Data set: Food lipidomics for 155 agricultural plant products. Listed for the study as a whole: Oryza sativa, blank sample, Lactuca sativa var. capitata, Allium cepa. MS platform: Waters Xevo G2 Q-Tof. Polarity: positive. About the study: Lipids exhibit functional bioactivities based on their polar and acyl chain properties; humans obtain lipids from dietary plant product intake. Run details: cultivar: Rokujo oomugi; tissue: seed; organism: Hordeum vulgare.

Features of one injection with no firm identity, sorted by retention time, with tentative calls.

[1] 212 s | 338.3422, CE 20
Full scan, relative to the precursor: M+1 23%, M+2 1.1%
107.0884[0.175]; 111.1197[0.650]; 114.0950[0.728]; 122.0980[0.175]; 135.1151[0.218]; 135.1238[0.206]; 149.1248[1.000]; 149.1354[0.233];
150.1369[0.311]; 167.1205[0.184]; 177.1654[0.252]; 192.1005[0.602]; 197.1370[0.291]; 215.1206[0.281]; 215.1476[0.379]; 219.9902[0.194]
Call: Tentative composition C22H44NO+. This scan alone may not settle the call. Some main peaks are unassigned, so the spectrum may be mixed.

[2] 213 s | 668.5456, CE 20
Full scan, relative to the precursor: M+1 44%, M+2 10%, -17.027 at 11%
109.1023[0.133] C8H13+; 121.1020[0.133] C9H13+; 135.1171[0.180] C10H15+; 137.1341[0.118]; 147.1208[0.109]; 243.2074[0.110]; 261.2222[0.111] C18H29O+; 279.2318[0.398] C18H31O2+;
337.2728[1.000] C21H37O3+; 338.2791[0.254]; 353.2686[0.592] C21H37O4+; 354.2777[0.192] C24H36NO+; 597.4833[0.107] C39H65O4+ (H9NO3 lost); 615.4645[0.122]; 615.5021[0.725] C39H67O5+ (2 H2O + NH3 lost); 616.5028[0.323];
633.5070[0.558] C39H69O6+ (H2O + NH3 lost); 634.5038[0.141] C38H68NO6+ (CH6O lost)
Call: Tentative composition C39H74NO7+.

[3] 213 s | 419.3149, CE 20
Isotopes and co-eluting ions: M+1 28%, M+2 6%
147.8485[0.024]; 149.0238[1.000] C8H5O3+; 150.0281[0.055]; 171.1309[0.021]; 191.1006[0.021]; 208.0223[0.021]; 263.9725[0.028]
Call: Likely formula C26H42O4 ([M+H]+, ion C26H43O4+). This scan alone may not settle the call.
Chance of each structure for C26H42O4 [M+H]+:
  Diisononyl phthalate, CC(C)CCCCCCOC(=O)c1ccccc1C(=O)OCCCCCCC(C)C: 0.30
  Octyl decyl phthalate, CCCCCCCCCCOC(=O)c1ccccc1C(=O)OCCCCCCCC: 0.03
  Dinonyl phthalate, CCCCCCCCCOC(=O)c1ccccc1C(=O)OCCCCCCCCC: 0.03
  other: 0.64

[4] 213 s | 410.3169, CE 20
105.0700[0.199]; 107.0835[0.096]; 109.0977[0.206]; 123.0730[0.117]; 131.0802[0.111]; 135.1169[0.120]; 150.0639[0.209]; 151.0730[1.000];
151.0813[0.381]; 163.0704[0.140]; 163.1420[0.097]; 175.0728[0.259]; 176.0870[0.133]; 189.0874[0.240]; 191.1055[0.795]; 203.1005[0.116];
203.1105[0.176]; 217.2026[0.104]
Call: Low-mass fragments fit 135.1169 C10H15+, 131.0802 C5H11N2O2+, 105.0700 C8H9+. No confident formula. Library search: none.

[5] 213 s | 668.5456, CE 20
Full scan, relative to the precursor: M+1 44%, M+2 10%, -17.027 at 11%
107.0857[0.117] C8H11+; 109.1004[0.440] C8H13+; 133.1028[0.119]; 147.1266[0.098]; 163.1472[0.127] C12H19+; 223.1556[0.131] C10H23O5+; 279.2317[0.392] C18H31O2+; 280.2334[0.135];
337.2724[1.000] C21H37O3+; 338.2805[0.198]; 353.2747[0.688]; 354.2667[0.126] C20H36NO4+; 615.4990[0.888] C39H67O5+ (2 H2O + NH3 lost); 616.4905[0.257] C38H66NO5+ (CH8O2 lost); 616.5176[0.221] C35H70NO7+ (C4H4 lost); 633.5048[0.351] C39H69O6+ (H2O + NH3 lost);
633.5370[0.091]; 634.5128[0.327]
Call: Tentative composition C39H74NO7+.

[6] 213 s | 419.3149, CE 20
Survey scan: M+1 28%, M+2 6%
149.0238[1.000] C8H5O3+; 150.0186[0.023]; 150.0281[0.053]; 233.8391[0.023]
Call: Likely formula C26H42O4 ([M+H]+, ion C26H43O4+). Class: Benzene and substituted derivatives. This scan alone may not settle the call.
Chance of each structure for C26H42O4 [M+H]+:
  Diisononyl phthalate, CC(C)CCCCCCOC(=O)c1ccccc1C(=O)OCCCCCCC(C)C: 0.30
  Octyl decyl phthalate, CCCCCCCCCCOC(=O)c1ccccc1C(=O)OCCCCCCCC: 0.03
  Dinonyl phthalate, CCCCCCCCCOC(=O)c1ccccc1C(=O)OCCCCCCCCC: 0.03
  other: 0.64

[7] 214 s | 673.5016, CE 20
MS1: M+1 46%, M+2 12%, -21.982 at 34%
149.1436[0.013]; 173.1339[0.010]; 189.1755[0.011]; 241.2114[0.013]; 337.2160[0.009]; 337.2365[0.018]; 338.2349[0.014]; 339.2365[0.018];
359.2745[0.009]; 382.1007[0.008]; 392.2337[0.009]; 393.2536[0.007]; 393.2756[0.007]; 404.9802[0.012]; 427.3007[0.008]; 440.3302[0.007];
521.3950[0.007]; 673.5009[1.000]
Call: Tentative composition C39H70NaO7+. Another ion of the same compound would help confirm this.

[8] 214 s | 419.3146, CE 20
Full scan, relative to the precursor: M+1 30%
109.1017[0.043] C8H13+; 121.0301[0.085]; 149.0233[1.000] C8H5O3+; 150.0261[0.060]
Call: Tentatively Diisononyl phthalate, CC(C)CCCCCCOC(=O)c1ccccc1C(=O)OCCCCCCC(C)C or a related isomer (C26H42O4, [M+H]+). Class: Benzene and substituted derivatives. This scan alone may not settle the call.
Chance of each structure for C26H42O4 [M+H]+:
  Diisononyl phthalate, CC(C)CCCCCCOC(=O)c1ccccc1C(=O)OCCCCCCC(C)C: 0.28
  Dinonyl phthalate, CCCCCCCCCOC(=O)c1ccccc1C(=O)OCCCCCCCCC: 0.07
  Octyl decyl phthalate, CCCCCCCCCCOC(=O)c1ccccc1C(=O)OCCCCCCCC: 0.05
  2-O-(5-methylhexyl) 1-O-undecyl benzene-1,2-dicarboxylate, CCCCCCCCCCCOC(=O)c1ccccc1C(=O)OCCCCC(C)C: 0.03
  other: 0.57

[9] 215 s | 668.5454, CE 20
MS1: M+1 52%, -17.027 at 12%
113.1011[0.257]; 121.0985[0.170]; 123.1087[0.462]; 163.1479[0.160] C12H19+; 173.1356[0.146]; 219.1990[0.227]; 261.2198[0.260] C18H29O+; 337.2686[0.820];
338.2817[0.274]; 342.2746[0.406]; 353.2676[0.557] C21H37O4+; 371.2638[0.116]; 491.3587[0.141]; 615.4950[0.961] C39H67O5+ (2 H2O + NH3 lost); 616.4932[0.185] C38H66NO5+ (CH8O2 lost); 616.5202[0.166];
633.5095[1.000] C39H69O6+ (H2O + NH3 lost); 634.5327[0.140]
Call: Tentative composition C39H74NO7+.

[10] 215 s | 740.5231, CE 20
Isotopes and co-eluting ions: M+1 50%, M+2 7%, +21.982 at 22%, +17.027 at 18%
208.1193[0.033]; 306.2796[1.000] C20H36NO+; 307.2571[0.080]; 307.2842[0.258]; 308.2816[0.042]; 337.2772[0.489]; 338.2865[0.166] C24H36N+
Call: Tentatively LNAPE 18:2/N-18:2, CCCCCC=CCC=CCCCCCCCC(=O)NCCOP(=O)(O)OCC(O)COC(=O)CCCCCCCC=CCC=CCCCCC or a related isomer (C41H74NO8P, [M+H]+). Another ion of the same compound would help confirm this.

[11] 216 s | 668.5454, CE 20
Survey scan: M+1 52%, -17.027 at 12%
109.0981[0.180]; 109.1031[0.431]; 135.1147[0.240]; 147.1183[0.163]; 261.2188[0.149]; 279.2357[0.211]; 279.2515[0.350]; 292.2333[0.170];
337.2750[0.822] C21H37O3+; 338.2843[0.191] C24H36N+; 353.2571[0.301]; 354.2712[0.315]; 491.3854[0.159]; 597.4753[0.171]; 615.4941[1.000] C39H67O5+ (2 H2O + NH3 lost); 616.4988[0.467];
616.5313[0.178]; 633.5076[0.497] C39H69O6+ (H2O + NH3 lost)
Call: Tentative composition C39H74NO7+.

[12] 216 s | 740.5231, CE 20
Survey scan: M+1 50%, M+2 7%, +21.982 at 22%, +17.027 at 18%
306.2783[1.000] C20H36NO+; 307.2803[0.212]; 337.2737[0.153] C21H37O3+; 338.2682[0.031]
Call: [M+H]+ of C41H74NO8P; probably LNAPE 18:2/N-18:2, CCCCCC=CCC=CCCCCCCCC(=O)NCCOP(=O)(O)OCC(O)COC(=O)CCCCCCCC=CCC=CCCCCC or a near isomer. Class: Glycerophospholipids.
Chance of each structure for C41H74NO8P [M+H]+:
  LNAPE 18:2/N-18:2, CCCCCC=CCC=CCCCCCCCC(=O)NCCOP(=O)(O)OCC(O)COC(=O)CCCCCCCC=CCC=CCCCCC: 0.74
  other: 0.26

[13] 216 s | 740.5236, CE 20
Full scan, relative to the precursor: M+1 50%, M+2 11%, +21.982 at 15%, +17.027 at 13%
306.2789[1.000] C20H36NO+; 307.2834[0.268]; 308.2844[0.029]; 337.2740[0.101] C21H37O3+
Call: [M+H]+ of C41H74NO8P; probably LNAPE 18:2/N-18:2, CCCCCC=CCC=CCCCCCCCC(=O)NCCOP(=O)(O)OCC(O)COC(=O)CCCCCCCC=CCC=CCCCCC or a near isomer. Class: Glycerophospholipids.
Chance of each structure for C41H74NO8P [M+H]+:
  LNAPE 18:2/N-18:2, CCCCCC=CCC=CCCCCCCCC(=O)NCCOP(=O)(O)OCC(O)COC(=O)CCCCCCCC=CCC=CCCCCC: 0.74
  other: 0.26

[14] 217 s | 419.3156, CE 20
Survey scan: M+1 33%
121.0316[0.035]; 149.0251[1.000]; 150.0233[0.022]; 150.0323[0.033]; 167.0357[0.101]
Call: Ion formula C26H43O4+; adduct and structure open. This scan alone may not settle the call. Some main peaks are unassigned, so the spectrum may be mixed.

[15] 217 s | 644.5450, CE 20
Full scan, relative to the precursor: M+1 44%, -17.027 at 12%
109.1028[0.085]; 149.1342[0.046]; 187.1469[0.067] C14H19+; 243.1948[0.039]; 261.2300[0.175]; 279.2288[0.229]; 280.2338[0.043]; 313.2748[1.000] C19H37O3+;
314.2730[0.190]; 314.2912[0.039]; 335.2628[0.057]; 353.2482[0.131] C24H33O2+; 353.2740[0.175]; 354.2763[0.051]; 591.4914[0.115]; 591.5203[0.064] C34H71O7+ (C3H3N lost);
592.5025[0.130]; 609.5208[0.129]
Call: Tentative composition C37H74NO7+.

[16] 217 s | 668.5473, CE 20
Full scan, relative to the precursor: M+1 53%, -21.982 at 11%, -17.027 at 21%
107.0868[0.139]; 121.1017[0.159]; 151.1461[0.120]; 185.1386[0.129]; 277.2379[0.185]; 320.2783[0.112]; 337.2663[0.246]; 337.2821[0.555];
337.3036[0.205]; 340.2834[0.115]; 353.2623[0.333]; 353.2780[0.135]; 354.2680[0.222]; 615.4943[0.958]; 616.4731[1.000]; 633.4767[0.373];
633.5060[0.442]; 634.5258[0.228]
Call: Ion formula C39H74NO7+; adduct and structure open. This scan alone may not settle the call. Some main peaks are unassigned, so the spectrum may be mixed.

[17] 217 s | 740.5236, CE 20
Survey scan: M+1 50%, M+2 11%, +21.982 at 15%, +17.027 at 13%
306.2794[1.000] C20H36NO+; 307.2835[0.212]; 308.2854[0.024]; 337.2762[0.041]
Call: [M+H]+ of C41H74NO8P; probably LNAPE 18:2/N-18:2, CCCCCC=CCC=CCCCCCCCC(=O)NCCOP(=O)(O)OCC(O)COC(=O)CCCCCCCC=CCC=CCCCCC or a near isomer. Class: Glycerophospholipids.
Chance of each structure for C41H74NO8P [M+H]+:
  LNAPE 18:2/N-18:2, CCCCCC=CCC=CCCCCCCCC(=O)NCCOP(=O)(O)OCC(O)COC(=O)CCCCCCCC=CCC=CCCCCC: 0.73
  other: 0.27

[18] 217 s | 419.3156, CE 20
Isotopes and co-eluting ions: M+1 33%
121.0258[0.050]; 149.0244[1.000] C8H5O3+; 150.0259[0.067]; 173.0361[0.020]; 337.2571[0.024]
Call: Tentatively Diisononyl phthalate, CC(C)CCCCCCOC(=O)c1ccccc1C(=O)OCCCCCCC(C)C or a related isomer (C26H42O4, [M+H]+). Class: Benzene and substituted derivatives. This scan alone may not settle the call.
Chance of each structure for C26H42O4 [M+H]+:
  Diisononyl phthalate, CC(C)CCCCCCOC(=O)c1ccccc1C(=O)OCCCCCCC(C)C: 0.28
  Dinonyl phthalate, CCCCCCCCCOC(=O)c1ccccc1C(=O)OCCCCCCCCC: 0.07
  Octyl decyl phthalate, CCCCCCCCCCOC(=O)c1ccccc1C(=O)OCCCCCCCC: 0.05
  2-O-(5-methylhexyl) 1-O-undecyl benzene-1,2-dicarboxylate, CCCCCCCCCCCOC(=O)c1ccccc1C(=O)OCCCCC(C)C: 0.03
  other: 0.57

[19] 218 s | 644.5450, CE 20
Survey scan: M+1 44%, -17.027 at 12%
113.0956[0.072] C7H13O+; 114.1115[0.080]; 133.0988[0.059]; 137.1326[0.104] C10H17+; 147.1167[0.068] C11H15+; 279.2324[0.254] C18H31O2+; 313.2474[0.068]; 313.2730[1.000] C19H37O3+;
314.2735[0.088]; 314.2885[0.119]; 353.2680[0.554] C21H37O4+; 354.2795[0.096] C24H36NO+; 371.2792[0.075] C21H39O5+; 479.4043[0.069]; 591.4974[0.265] C37H67O5+ (2 H2O + NH3 lost); 592.4979[0.091];
609.4991[0.191]; 610.5135[0.072]
Call: Tentative composition C37H74NO7+.

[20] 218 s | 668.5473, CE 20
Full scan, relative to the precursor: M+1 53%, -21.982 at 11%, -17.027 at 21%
105.0700[0.136] C8H9+; 123.1224[0.196]; 135.0842[0.175]; 147.1182[0.168] C11H15+; 163.1118[0.314] C11H15O+; 175.1455[0.254]; 262.2585[0.257]; 280.2397[0.139];
337.2664[0.267]; 337.2884[0.528] C25H37+; 338.2691[0.226] C20H36NO3+; 353.2628[0.550]; 392.3981[0.303]; 463.3446[0.193]; 615.5034[1.000] C39H67O5+ (2 H2O + NH3 lost); 616.5175[0.150] C35H70NO7+ (C4H4 lost);
633.5155[0.475]; 634.5088[0.668] C38H68NO6+ (CH6O lost)
Call: Ion formula C39H74NO7+; adduct and structure open. This scan alone may not settle the call.

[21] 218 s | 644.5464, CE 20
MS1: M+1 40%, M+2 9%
145.0289[0.091] C9H5O2+; 161.1312[0.084] C12H17+; 177.0619[0.086]; 201.1572[0.200]; 261.2251[0.085]; 277.2178[0.087] C18H29O2+; 279.2259[0.279]; 280.2298[0.248];
313.2725[1.000] C19H37O3+; 314.2739[0.235]; 314.2965[0.099]; 353.2545[0.182] C17H37O7+; 353.2712[0.359]; 591.5037[0.338]; 592.5128[0.146] C33H70NO7+ (C4H4 lost); 609.4783[0.331];
609.5327[0.092]; 610.5219[0.096]
Call: Tentative composition C37H74NO7+.

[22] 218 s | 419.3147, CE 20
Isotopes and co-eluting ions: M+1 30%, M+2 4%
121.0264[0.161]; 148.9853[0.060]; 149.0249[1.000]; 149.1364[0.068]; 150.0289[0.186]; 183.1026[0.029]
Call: Ion formula C26H43O4+; adduct and structure open. This scan alone may not settle the call. Some main peaks are unassigned, so the spectrum may be mixed.

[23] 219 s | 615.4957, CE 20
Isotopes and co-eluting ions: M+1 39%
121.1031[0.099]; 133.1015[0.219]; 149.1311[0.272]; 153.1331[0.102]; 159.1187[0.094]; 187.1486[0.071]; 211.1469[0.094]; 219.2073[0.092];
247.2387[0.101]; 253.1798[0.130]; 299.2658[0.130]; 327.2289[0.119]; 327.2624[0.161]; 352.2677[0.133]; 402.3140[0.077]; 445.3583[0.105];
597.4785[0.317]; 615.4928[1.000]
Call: Tentative composition C39H67O5+. This scan alone may not settle the call.

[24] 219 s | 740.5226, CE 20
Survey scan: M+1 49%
306.2794[1.000] C20H36NO+; 307.2832[0.255]
Call: Tentatively LNAPE 18:2/N-18:2, CCCCCC=CCC=CCCCCCCCC(=O)NCCOP(=O)(O)OCC(O)COC(=O)CCCCCCCC=CCC=CCCCCC or a related isomer (C41H74NO8P, [M+H]+).
Chance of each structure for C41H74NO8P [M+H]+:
  LNAPE 18:2/N-18:2, CCCCCC=CCC=CCCCCCCCC(=O)NCCOP(=O)(O)OCC(O)COC(=O)CCCCCCCC=CCC=CCCCCC: 0.69
  other: 0.31

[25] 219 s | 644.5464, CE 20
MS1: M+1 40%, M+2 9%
109.1046[0.246]; 113.0945[0.252]; 137.1381[0.143]; 147.1150[0.128]; 149.1274[0.121]; 177.0560[0.993] C10H9O3+; 261.2234[0.146] C18H29O+; 277.9479[0.135];
279.2217[0.144]; 279.2356[0.354]; 290.1546[0.145]; 313.2741[1.000] C19H37O3+; 335.2659[0.186]; 353.2559[0.248]; 353.2701[0.198] C21H37O4+; 371.2725[0.258];
591.4930[0.336]; 610.5007[0.130] C36H68NO6+ (CH6O lost)
Call: Tentative composition C37H74NO7+.
